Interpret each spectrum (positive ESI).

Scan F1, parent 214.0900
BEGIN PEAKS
- 93.0609: 0.27
- 106.0645: 1.00 C7H8N+
- 106.1375: 0.04
- 134.0923: 0.20
- 142.0130: 0.10
- 146.0771: 0.07
- 150.0354: 0.10
- 161.8707: 0.04
- 168.0365: 0.10
- 185.1015: 0.17
- 187.1683: 0.04
END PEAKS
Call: Ion C10H16NO2S+, likely [M+H]+ of C10H15NO2S; structure open. Observed at 90 s.

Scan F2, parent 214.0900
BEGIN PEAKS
- 93.0601: 0.12
- 106.0654: 1.00 C7H8N+
- 106.1226: 0.05
- 130.9571: 0.04
- 168.0522: 0.18
- 173.0807: 0.18
- 173.1033: 0.13
- 186.0650: 0.07
- 196.0831: 0.07
END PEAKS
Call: Ion C10H16NO2S+, likely [M+H]+ of C10H15NO2S; structure open. Observed at 61 s.

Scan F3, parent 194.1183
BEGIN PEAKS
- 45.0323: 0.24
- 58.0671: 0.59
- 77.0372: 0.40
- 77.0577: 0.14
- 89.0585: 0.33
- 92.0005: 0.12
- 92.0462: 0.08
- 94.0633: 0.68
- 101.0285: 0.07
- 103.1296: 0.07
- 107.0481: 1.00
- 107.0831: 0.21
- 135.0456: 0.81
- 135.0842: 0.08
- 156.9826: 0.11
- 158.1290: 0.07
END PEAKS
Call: Ion formula C11H16NO2+; adduct and structure open. Some main peaks are unassigned, so the spectrum may be mixed. Observed at 77 s.

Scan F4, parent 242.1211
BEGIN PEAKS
- 93.0576: 0.14 C6H7N+•
- 106.0642: 1.00 C7H8N+
- 164.0262: 0.06
- 196.0724: 0.07
- 200.0759: 0.06
- 200.1164: 0.11
END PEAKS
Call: Ion C12H20NO2S+, likely [M+H]+ of C12H19NO2S; structure open. A better scan would help confirm this. Observed at 89 s.

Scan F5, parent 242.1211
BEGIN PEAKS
- 80.0466: 0.14
- 93.0555: 0.09
- 106.0647: 1.00 C7H8N+
- 121.0289: 0.11 C7H5O2+
- 150.0336: 0.05
- 170.0614: 0.08
- 178.0634: 0.11
- 180.0930: 0.06
- 196.0867: 0.05
- 199.0724: 0.05
- 214.0929: 0.12
- 242.1192: 0.15 precursor
END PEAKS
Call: Ion C12H20NO2S+, likely [M+H]+ of C12H19NO2S; structure open. A better scan would help confirm this. Observed at 74 s.

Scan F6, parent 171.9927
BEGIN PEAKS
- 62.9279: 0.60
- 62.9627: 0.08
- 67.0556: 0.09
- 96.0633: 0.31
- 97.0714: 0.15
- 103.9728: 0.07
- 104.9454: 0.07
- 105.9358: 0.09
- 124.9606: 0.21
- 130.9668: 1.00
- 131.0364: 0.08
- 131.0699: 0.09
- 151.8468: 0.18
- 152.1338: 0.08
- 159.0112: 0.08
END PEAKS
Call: Likely inorganic or metal-containing ion. Observed at 72 s.

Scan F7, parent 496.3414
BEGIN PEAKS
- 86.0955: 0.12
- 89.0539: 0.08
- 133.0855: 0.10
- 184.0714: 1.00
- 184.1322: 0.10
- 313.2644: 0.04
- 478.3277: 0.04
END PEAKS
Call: Ion formula probably C24H51NO7P+. A better scan would help confirm this. Observed at 89 s.

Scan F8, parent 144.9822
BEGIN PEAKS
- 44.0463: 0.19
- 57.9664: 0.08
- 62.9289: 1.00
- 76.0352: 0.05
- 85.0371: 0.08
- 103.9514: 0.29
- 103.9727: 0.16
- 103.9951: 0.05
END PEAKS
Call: Likely inorganic or metal-containing ion. Observed at 74 s.

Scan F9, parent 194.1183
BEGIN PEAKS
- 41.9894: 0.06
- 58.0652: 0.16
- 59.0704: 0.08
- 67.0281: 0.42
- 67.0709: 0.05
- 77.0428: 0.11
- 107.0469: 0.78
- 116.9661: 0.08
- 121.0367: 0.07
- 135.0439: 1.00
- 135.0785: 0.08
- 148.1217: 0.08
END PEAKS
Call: Ion formula C11H16NO2+; adduct and structure open. A better scan would help confirm this. Some main peaks are unassigned, so the spectrum may be mixed. Observed at 86 s.

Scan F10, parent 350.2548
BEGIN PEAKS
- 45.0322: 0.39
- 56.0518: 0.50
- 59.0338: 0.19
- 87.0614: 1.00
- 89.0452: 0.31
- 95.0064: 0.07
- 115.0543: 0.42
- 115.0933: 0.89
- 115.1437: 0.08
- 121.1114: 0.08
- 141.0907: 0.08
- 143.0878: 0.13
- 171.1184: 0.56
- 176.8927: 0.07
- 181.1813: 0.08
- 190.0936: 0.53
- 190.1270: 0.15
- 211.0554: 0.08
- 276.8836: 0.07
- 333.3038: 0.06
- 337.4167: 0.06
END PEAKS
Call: Fragments with one fitting formula: 141.0907 C8H13O2+, 115.0543 C9H7+. Observed at 66 s.

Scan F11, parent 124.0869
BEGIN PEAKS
- 42.0339: 1.00 C2H4N+ (loss of C4H6N2)
- 83.0611: 0.82 C4H7N2+ (loss of C2H3N)
- 83.1054: 0.07
- 106.0622: 0.10
- 107.0641: 0.05
- 124.0873: 0.08 precursor
END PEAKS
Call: Ion formula C6H10N3+; adduct and structure open. Class: Organonitrogen compounds. A better scan would help confirm this. Observed at 71 s.

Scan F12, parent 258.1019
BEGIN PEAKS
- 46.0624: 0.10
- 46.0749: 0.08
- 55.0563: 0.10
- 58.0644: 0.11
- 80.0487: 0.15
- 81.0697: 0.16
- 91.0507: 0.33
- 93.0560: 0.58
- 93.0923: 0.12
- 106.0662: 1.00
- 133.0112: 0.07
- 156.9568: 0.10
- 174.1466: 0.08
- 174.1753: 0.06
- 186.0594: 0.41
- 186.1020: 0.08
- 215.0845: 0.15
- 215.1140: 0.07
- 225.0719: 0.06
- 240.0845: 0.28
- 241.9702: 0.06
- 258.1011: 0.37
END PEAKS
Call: Fragments with one fitting formula: 81.0697 C6H9+, 80.0487 C5H6N+, 58.0644 C3H8N+. Observed at 77 s.

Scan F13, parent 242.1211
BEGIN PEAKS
- 62.9927: 0.08
- 90.9452: 0.07
- 93.0526: 0.08
- 98.1014: 0.09
- 106.0646: 1.00 C7H8N+
- 132.0274: 0.08
- 146.0432: 0.10
- 150.0328: 0.06
- 168.0497: 0.17
- 170.0699: 0.32
- 170.1217: 0.04
- 170.1737: 0.05
- 196.0674: 0.05
- 242.1198: 0.10 precursor
END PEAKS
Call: Ion C12H20NO2S+, likely [M+H]+ of C12H19NO2S; structure open. A better scan would help confirm this. Observed at 82 s.

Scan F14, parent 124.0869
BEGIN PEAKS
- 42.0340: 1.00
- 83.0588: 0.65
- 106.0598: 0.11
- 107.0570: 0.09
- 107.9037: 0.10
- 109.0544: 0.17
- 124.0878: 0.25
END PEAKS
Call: Ion formula C6H10N3+; adduct and structure open. A better scan would help confirm this. Observed at 63 s.

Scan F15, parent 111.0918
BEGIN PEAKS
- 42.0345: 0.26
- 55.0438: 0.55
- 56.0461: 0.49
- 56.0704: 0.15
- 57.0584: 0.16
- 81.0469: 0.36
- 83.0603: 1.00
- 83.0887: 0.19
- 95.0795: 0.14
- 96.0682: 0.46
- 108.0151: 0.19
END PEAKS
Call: Ion formula C6H11N2+; adduct and structure open. Some main peaks are unassigned, so the spectrum may be mixed. Observed at 91 s.

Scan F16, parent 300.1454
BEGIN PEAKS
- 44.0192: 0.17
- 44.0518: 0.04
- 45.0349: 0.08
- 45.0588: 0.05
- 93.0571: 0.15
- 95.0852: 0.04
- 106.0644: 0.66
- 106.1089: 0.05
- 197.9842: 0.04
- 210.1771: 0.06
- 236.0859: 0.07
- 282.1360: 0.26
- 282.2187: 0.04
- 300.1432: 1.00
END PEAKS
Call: Fragments with one fitting formula: 106.0644 C7H8N+, 95.0852 C7H11+. Observed at 55 s.

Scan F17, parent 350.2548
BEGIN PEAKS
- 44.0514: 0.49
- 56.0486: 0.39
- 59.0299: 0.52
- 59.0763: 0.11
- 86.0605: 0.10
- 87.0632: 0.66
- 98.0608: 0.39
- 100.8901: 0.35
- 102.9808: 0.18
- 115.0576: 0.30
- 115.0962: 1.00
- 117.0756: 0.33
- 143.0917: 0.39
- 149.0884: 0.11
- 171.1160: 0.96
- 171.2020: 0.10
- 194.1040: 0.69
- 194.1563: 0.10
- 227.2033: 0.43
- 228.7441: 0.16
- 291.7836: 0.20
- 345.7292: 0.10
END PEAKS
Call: Fragments with one fitting formula: 171.1160 C13H15+, 86.0605 C4H8NO+. Observed at 86 s.

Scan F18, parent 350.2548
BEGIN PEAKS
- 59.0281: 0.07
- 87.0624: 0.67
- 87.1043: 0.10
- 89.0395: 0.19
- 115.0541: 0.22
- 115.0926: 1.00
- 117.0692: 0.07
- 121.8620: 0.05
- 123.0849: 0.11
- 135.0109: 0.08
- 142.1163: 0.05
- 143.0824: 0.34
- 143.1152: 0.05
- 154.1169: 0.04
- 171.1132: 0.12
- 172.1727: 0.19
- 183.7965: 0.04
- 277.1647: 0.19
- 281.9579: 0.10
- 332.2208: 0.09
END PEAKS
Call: Fragments with one fitting formula: 117.0692 C9H9+, 115.0541 C9H7+. Observed at 58 s.

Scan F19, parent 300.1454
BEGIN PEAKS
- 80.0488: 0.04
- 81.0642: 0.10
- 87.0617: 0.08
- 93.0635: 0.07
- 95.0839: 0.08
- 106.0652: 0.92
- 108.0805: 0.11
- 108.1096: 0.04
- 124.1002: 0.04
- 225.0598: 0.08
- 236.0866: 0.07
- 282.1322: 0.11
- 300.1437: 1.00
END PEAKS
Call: Tentative formulas, best first: C14H22NO6+ 0.74. Top candidate: [M+H]+ of C14H21NO6. Assuming C14H22NO6+: assigned ions: 282.1322 C14H20NO5+, 108.0805 C7H10N+, 106.0652 C7H8N+, 80.0488 C5H6N+. Observed at 88 s.

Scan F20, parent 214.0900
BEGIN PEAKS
- 57.0660: 0.13
- 93.0559: 0.12
- 106.0651: 1.00 C7H8N+
- 106.1176: 0.08
- 108.0041: 0.05
- 134.0882: 0.04
- 150.0375: 0.10 C8H8NS+ (loss of C2H8O2)
- 155.1158: 0.05
- 165.8142: 0.04
- 168.0446: 0.09
- 170.0541: 0.07
- 186.0598: 0.06
- 214.0880: 0.27 precursor
END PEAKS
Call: Ion C10H16NO2S+, likely [M+H]+ of C10H15NO2S; structure open. A better scan would help confirm this. Observed at 80 s.

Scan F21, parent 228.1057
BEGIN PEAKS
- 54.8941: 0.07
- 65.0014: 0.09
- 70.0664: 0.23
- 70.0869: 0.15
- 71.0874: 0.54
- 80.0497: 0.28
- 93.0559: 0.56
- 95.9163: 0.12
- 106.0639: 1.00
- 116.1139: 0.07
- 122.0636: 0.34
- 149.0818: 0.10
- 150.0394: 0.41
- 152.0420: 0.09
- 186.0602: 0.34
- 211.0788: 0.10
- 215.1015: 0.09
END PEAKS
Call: Ion formula probably C11H18NO2S+. This spectrum alone may not be enough to confirm it. Observed at 85 s.

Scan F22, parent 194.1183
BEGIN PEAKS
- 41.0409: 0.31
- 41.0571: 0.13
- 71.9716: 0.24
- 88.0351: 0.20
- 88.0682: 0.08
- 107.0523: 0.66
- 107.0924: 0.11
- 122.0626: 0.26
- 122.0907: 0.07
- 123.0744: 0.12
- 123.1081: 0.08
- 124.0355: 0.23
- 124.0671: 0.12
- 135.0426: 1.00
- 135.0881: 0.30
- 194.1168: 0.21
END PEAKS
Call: Ion formula C11H16NO2+; adduct and structure open. A better scan would help confirm this. Some main peaks are unassigned, so the spectrum may be mixed. Observed at 57 s.

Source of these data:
Source: Mus musculus
Study design: Stool and cecal contents from mice were compared across groups: germ free controls, mice humanized with microbiota from an alcoholic cirrhosis donor, and those also treated with Lactobacillus rhamnosus GG. The study asks how alcohol-associated microbiota and LGG affect gut metabolism.
Method: Q-TOF positive mode, MS/MS, CSH column
Data set: Metabolomics Workbench ST000321 - GNPS - Effects of LGG on current drinkers gut metabolism
